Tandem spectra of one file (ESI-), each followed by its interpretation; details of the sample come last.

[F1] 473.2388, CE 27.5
59.014 (100) "C2H3O2-"
What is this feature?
Ion formula probably C23H37O10-.

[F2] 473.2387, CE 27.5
59.014 (100) "C2H3O2-"
Annotation?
Ion formula probably C23H37O10-.

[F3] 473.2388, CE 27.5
59.014 (100) "C2H3O2-"
What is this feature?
Ion formula probably C23H37O10-.

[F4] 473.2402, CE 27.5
59.014 (100) "C2H3O2-" / 96.960 (13)
Best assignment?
Ion formula probably C23H37O10-.

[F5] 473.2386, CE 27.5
59.014 (100) "C2H3O2-" / 71.014 (4) / 101.024 (3) / 113.024 (3)
Which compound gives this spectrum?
Ion formula probably C23H37O10-.

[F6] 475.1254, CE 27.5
59.014 (26) "C2H3O2-" / 133.029 (29) "C8H5O2-" / 135.045 (27) "C8H7O2-" / 150.032 (6) / 151.040 (9) "C8H7O3-" / 161.024 (100) "C9H5O3-" / 179.035 (25) "C9H7O4-" / 203.035 (13) "C11H7O4-" / 341.087 (10) / 475.124 (38) "precursor"
What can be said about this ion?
Likely formula C23H24O11 ([M-H]-, ion C23H23O11-).

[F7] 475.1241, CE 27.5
59.014 (18) "C2H3O2-" / 133.029 (31) "C8H5O2-" / 135.045 (26) "C8H7O2-" / 150.032 (6) / 151.040 (9) "C8H7O3-" / 161.024 (100) "C9H5O3-" / 179.035 (26) "C9H7O4-" / 203.035 (14) "C11H7O4-" / 341.087 (9) / 475.124 (32) "precursor"
What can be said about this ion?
Likely formula C23H24O11 ([M-H]-, ion C23H23O11-).

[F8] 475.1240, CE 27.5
59.014 (10) "C2H3O2-" / 117.035 (9) "C8H5O-" / 133.029 (30) "C8H5O2-" / 135.045 (19) "C8H7O2-" / 145.029 (34) "C9H5O2-" / 151.040 (10) "C8H7O3-" / 161.024 (100) "C9H5O3-" / 179.035 (18) "C9H7O4-" / 431.134 (16) / 475.124 (58) "precursor"
Identity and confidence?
Likely formula C23H24O11 ([M-H]-, ion C23H23O11-).

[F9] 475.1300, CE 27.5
71.014 (16) "C3H3O2-" / 72.993 (4) "C2HO3-" / 89.024 (4) "C3H5O3-" / 115.004 (37) "C4H3O4-" / 132.030 (3) / 133.014 (100) "C4H5O5-" / 191.056 (4) "C7H11O6-"
Annotation?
Ion formula probably C16H27O16-.

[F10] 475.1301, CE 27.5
71.014 (13) "C3H3O2-" / 72.993 (4) / 115.004 (42) "C4H3O4-" / 133.014 (100) "C4H5O5-"
Best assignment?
Ion formula probably C16H27O16-.

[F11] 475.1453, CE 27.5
59.014 (10) "C2H3O2-" / 71.014 (5) "C3H3O2-" / 89.024 (4) "C3H5O3-" / 101.024 (4) "C4H5O3-" / 133.030 (28) "C8H5O2-" / 135.045 (15) "C8H7O2-" / 161.024 (100) "C9H5O3-" / 162.027 (4) / 179.035 (11) "C9H7O4-" / 475.145 (89) "precursor"
Best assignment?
[M-H]- of C20H28O13; a weak lead is O=C(C=Cc1ccc(O)c(O)c1)OCC1OC(OCC(O)C(O)C(O)CO)C(O)C(O)C1O or something close to it. Likely class: Fatty Acyls.
Structure candidates for C20H28O13 [M-H]-, most likely first: O=C(C=Cc1ccc(O)c(O)c1)OCC1OC(OCC(O)C(O)C(O)CO)C(O)C(O)C1O, p=0.30; not listed, p=0.70

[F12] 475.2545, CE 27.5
59.014 (100) "C2H3O2-"
What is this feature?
Likely formula C23H40O10 ([M-H]-, ion C23H39O10-).

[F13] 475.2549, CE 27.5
59.014 (100) "C2H3O2-" / 61.988 (4) / 71.014 (4) "C3H3O2-" / 133.030 (14) "C8H5O2-" / 135.045 (13) "C8H7O2-" / 161.024 (41) "C9H5O3-" / 179.035 (11) "C9H7O4-" / 203.035 (6) "C11H7O4-" / 341.088 (5) / 439.176 (7)
What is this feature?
Ion formula probably C23H39O10-.

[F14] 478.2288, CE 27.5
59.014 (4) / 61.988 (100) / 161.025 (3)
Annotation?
Tentative formulas, best first: C21H36NO11- (score 0.76, explains 92%).

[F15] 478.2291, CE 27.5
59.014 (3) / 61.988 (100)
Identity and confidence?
Tentative formulas, best first: C21H36NO11- (score 0.89, explains 95%).

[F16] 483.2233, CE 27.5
59.014 (100) "C2H3O2-" / 71.014 (18) "C3H3O2-" / 73.029 (16) "C3H5O2-" / 83.014 (4) "C4H3O2-" / 83.050 (5) "C5H7O-" / 89.024 (5) "C3H5O3-" / 101.024 (16) "C4H5O3-" / 113.024 (12) "C5H5O3-" / 161.046 (5) "C6H9O5-" / 235.170 (9) "C15H23O2-"
What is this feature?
Ion formula probably C24H35O10-.

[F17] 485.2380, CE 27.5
59.014 (100) "C2H3O2-" / 71.014 (19) "C3H3O2-" / 73.029 (29) "C3H5O2-" / 83.014 (8) "C4H3O2-" / 85.030 (4) "C4H5O2-" / 101.024 (22) "C4H5O3-" / 113.025 (7) "C5H5O3-" / 187.113 (19) "C13H15O-" / 219.139 (6) / 263.129 (19) "C15H19O4-"
Identity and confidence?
Ion formula probably C24H37O10-.

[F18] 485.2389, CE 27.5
59.014 (100) "C2H3O2-" / 71.014 (7) "C3H3O2-" / 101.024 (4) "C4H5O3-" / 399.239 (4) "C21H35O7- (loss of C3H2O3)"
Identity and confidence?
Ion formula probably C24H37O10-. Likely class: Prenol lipids.

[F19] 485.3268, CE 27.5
73.029 (1) "C3H5O2-" / 407.295 (1) / 485.327 (100) "precursor"
What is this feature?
Ion formula C30H45O5-; adduct and structure open.

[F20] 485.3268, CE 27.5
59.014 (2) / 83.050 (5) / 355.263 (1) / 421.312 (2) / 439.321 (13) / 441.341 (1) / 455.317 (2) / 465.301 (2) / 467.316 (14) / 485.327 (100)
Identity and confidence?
Mass differences fit H2O to 467.316, CH2O to 455.317, CH2O2 to 439.321, CH2O2 + H2O to 421.312. Small ions: 83.050 C5H7O-, 59.014 C2H3O2-.

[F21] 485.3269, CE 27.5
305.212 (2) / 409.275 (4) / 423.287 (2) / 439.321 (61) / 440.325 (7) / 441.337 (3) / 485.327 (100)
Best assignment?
Ion formula C30H45O5-; adduct and structure open.

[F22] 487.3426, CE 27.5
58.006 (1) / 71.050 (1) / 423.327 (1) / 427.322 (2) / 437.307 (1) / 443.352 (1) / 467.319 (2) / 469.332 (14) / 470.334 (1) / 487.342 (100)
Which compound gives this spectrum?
Ion formula C30H47O5-; adduct and structure open.

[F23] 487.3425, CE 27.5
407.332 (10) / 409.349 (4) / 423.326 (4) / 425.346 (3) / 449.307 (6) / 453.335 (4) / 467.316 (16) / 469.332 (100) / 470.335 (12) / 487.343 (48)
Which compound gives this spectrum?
Ion formula C30H47O5-; adduct and structure open.

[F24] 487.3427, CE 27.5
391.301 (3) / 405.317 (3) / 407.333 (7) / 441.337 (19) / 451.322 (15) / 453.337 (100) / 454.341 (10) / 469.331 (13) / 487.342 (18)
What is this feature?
Ion formula C30H47O5-; adduct and structure open.

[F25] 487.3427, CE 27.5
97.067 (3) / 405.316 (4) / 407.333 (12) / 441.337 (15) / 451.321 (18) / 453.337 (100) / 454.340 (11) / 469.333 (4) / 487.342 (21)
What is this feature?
Ion formula C30H47O5-; adduct and structure open.

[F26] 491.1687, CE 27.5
59.014 (100) "C2H3O2-" / 71.014 (20) "C3H3O2-" / 73.029 (21) "C3H5O2-" / 89.025 (9) "C3H5O3-" / 99.045 (73) "C5H7O2-" / 101.024 (27) "C4H5O3-" / 113.024 (13) "C5H5O3-" / 137.097 (7) "C9H13O-" / 143.035 (23) "C6H7O4-" / 161.045 (14) "C6H9O5-"
Identity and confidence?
Ion formula probably C22H32ClO10-.

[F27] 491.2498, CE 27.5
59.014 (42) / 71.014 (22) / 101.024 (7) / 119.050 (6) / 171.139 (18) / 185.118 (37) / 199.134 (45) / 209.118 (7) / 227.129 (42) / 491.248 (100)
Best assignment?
Small ions: 101.024 C4H5O3-, 71.014 C3H3O2-, 59.014 C2H3O2-.

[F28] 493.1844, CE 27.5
59.014 (100) "C2H3O2-" / 71.014 (8) "C3H3O2-" / 73.029 (3) / 85.030 (4) "C4H5O2-" / 101.024 (7) "C4H5O3-" / 113.024 (4) / 371.207 (8) "C19H31O7-" / 413.218 (8) "C21H33O8- (loss of CHClO2)"
Annotation?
Ion formula probably C22H34ClO10-.
Structure candidates for C22H34O10 [M+Cl]-, most likely first: CC1=CC(=O)CC(C)(C)C1CCC(C)OC1OC(COC(=O)CC(=O)O)C(O)C(O)C1O, p=0.18; not listed, p=0.82

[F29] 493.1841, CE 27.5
59.014 (100) "C2H3O2-" / 61.988 (5) / 71.014 (11) "C3H3O2-" / 73.029 (6) "C3H5O2-" / 89.024 (6) "C3H5O3-" / 101.024 (7) "C4H5O3-" / 107.051 (4) "C7H7O-" / 113.024 (5) "C5H5O3-" / 371.208 (4) "C19H31O7-" / 413.217 (8)
Best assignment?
Ion formula probably C22H34ClO10-.
Structure candidates for C22H34O10 [M+Cl]-, most likely first: CC1=CC(=O)CC(C)(C)C1CCC(C)OC1OC(COC(=O)CC(=O)O)C(O)C(O)C1O, p=0.18; not listed, p=0.82

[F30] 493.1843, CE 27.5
59.014 (100) "C2H3O2-" / 71.014 (8) "C3H3O2-" / 73.029 (3) / 85.029 (5) "C4H5O2-" / 101.024 (7) "C4H5O3-" / 113.025 (4) "C5H5O3-" / 371.206 (7) / 413.219 (7) "C21H33O8- (loss of CHClO2)"
Which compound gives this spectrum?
Ion formula probably C22H34ClO10-.
Structure candidates for C22H34O10 [M+Cl]-, most likely first: CC1=CC(=O)CC(C)(C)C1CCC(C)OC1OC(COC(=O)CC(=O)O)C(O)C(O)C1O, p=0.18; not listed, p=0.82

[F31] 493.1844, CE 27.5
59.014 (100) "C2H3O2-" / 61.988 (75) / 71.014 (34) "C3H3O2-" / 73.029 (52) "C3H5O2-" / 83.014 (13) "C4H3O2-" / 89.024 (11) "C3H5O3-" / 101.024 (43) "C4H5O3-" / 113.024 (15) "C5H5O3-" / 149.045 (8) "C5H9O5-" / 161.045 (14) "C6H9O5-"
Best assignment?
Ion formula probably C22H34ClO10-.

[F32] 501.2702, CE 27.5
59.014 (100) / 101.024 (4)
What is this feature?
Tentative formulas, best first: C25H41O10- (score 0.88, explains 86%). Assuming C25H41O10-: assigned ions: 101.024 C4H5O3-, 59.014 C2H3O2-.

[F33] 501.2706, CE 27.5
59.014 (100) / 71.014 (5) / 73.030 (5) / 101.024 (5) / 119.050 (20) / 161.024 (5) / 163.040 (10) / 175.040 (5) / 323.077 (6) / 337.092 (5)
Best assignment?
Tentative formulas, best first: C25H41O10- (score 0.86, explains 87%). If right, neutral C25H42O10, [M-H]-. Assuming C25H41O10-: peaks explained: 175.040 C10H7O3-, 163.040 C9H7O3-, 161.024 C9H5O3-, 119.050 C8H7O-, 101.024 C4H5O3-, 73.030 C3H5O2-, 71.014 C3H3O2-, 59.014 C2H3O2-.

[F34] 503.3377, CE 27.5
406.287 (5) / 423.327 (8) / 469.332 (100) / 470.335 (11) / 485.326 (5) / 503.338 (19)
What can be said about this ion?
Likely formula C30H48O6 ([M-H]-, ion C30H47O6-).

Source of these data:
Source given for the study: Forsythia viridissima
Acquired on: Q Exactive
Project: Reference metabolome of Forsythia viridissima, several tissues, redundant spectra removed
